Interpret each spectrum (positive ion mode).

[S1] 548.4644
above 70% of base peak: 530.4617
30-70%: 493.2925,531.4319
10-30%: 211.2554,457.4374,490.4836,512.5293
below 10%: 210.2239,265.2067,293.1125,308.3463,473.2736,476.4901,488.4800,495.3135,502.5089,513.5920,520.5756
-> Best ion formula, uncertain: C34H62NO4+. Retention 47.2 min.

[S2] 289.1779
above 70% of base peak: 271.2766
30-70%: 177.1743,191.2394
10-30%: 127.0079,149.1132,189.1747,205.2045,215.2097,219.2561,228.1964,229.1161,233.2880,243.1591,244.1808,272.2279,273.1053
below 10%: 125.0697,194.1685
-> Best ion formula, uncertain: C18H25O3+. This scan alone may not settle the call. Much of the strong signal is not assigned to this ion. Retention 45.3 min.

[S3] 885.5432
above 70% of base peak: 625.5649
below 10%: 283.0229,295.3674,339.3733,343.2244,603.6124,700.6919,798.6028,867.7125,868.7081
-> C47H82O13P+; most likely C47H81O13P as [M+H]+. No structure assigned. Likely class: Glycerophospholipids. This scan alone may not settle the call. Retention 47.4 min.

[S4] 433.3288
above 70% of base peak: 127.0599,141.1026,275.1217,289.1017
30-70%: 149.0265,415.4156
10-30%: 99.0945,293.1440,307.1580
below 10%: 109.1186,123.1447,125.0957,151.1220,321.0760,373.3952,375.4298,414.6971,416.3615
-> Ion formula C27H45O4+; adduct and structure open. This scan alone may not settle the call. Much of the strong signal is not assigned to this ion. Retention 47.7 min.

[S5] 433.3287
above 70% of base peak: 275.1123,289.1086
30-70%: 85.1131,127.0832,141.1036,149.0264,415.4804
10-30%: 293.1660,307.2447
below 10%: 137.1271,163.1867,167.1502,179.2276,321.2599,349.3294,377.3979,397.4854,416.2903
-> Ion formula C27H45O4+; adduct and structure open. This scan alone may not settle the call. Much of the strong signal is not assigned to this ion. Retention 46.6 min.

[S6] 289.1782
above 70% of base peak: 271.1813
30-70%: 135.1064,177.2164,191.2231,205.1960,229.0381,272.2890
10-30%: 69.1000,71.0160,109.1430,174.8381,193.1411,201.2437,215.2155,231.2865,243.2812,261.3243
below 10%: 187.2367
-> Best ion formula, uncertain: C18H25O3+. This scan alone may not settle the call. Much of the strong signal is not assigned to this ion. Retention 47.5 min.

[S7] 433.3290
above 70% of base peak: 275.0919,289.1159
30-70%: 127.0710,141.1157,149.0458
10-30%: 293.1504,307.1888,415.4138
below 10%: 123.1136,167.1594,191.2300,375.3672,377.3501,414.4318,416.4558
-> Ion formula C27H45O4+; adduct and structure open. This scan alone may not settle the call. Much of the strong signal is not assigned to this ion. Retention 45.6 min.

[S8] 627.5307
above 70% of base peak: 314.3404
10-30%: 91.0535 [C7H7+],93.0692 [C7H9+],95.0848 [C7H11+],105.0692 [C8H9+],109.1005 [C8H13+],119.0849 [C9H11+],133.1005 [C10H13+],341.3033 [C21H41O3+]
below 10%: 97.1004 [C7H13+],107.0849 [C8H11+],121.1005 [C9H13+],123.1163 [C9H15+],131.0850 [C10H11+],135.1164 [C10H15+],203.1782 [C15H23+],515.3277,627.5279 [C41H71O4+ (precursor)]
-> Best ion formula, uncertain: C41H71O4+. Retention 46.0 min.

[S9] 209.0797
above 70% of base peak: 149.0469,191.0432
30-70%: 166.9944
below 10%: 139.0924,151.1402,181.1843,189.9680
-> Best ion formula, uncertain: C11H13O4+. This scan alone may not settle the call. Much of the strong signal is not assigned to this ion. Retention 46.5 min.

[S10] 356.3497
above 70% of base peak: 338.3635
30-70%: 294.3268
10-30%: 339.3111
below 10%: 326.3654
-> Ion formula C22H46NO2+; adduct and structure open. Retention 45.3 min.

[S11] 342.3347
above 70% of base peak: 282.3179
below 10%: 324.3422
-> Ion formula C21H44NO2+; adduct and structure open. Retention 46.8 min.

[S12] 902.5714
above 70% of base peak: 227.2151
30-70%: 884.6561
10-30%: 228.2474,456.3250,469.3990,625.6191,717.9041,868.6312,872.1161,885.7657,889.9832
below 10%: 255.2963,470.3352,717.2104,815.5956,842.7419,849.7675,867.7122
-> Best ion formula, uncertain: C47H85NO13P+. This ion alone may not settle the call. Much of the strong signal is not assigned to this ion. Retention 47.1 min.

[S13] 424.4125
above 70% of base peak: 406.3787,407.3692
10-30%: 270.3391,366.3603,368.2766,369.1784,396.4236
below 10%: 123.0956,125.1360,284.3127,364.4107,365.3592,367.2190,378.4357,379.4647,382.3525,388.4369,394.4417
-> Best ion formula, uncertain: C27H54NO2+. This scan alone may not settle the call. Retention 47.5 min.

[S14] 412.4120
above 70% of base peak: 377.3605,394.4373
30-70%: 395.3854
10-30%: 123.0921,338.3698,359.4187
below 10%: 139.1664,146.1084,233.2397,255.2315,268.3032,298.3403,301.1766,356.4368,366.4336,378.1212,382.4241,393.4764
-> Best ion formula, uncertain: C26H54NO2+. This scan alone may not settle the call. Much of the strong signal is not assigned to this ion. Retention 46.7 min.

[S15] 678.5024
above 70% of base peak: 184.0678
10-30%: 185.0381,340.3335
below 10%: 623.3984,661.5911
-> Ion formula C36H73NO8P+; adduct and structure open. Much of the strong signal is not assigned to this ion. Retention 46.0 min.

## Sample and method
Sample origin: Homo sapiens
Mass spectrometer: LTQ Orbitrap Velos
Study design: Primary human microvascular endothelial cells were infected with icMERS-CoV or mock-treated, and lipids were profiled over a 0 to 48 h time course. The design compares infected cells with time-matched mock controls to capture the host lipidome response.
This injection: method: lipidomics, positive mode, HSS T3 column, LTQ Orbitrap Velos; extract: MPLEx chloroform phase (lipids); material: primary human microvascular endothelial cells; treatment: icMERS-CoV infection; time: 36 h
Title: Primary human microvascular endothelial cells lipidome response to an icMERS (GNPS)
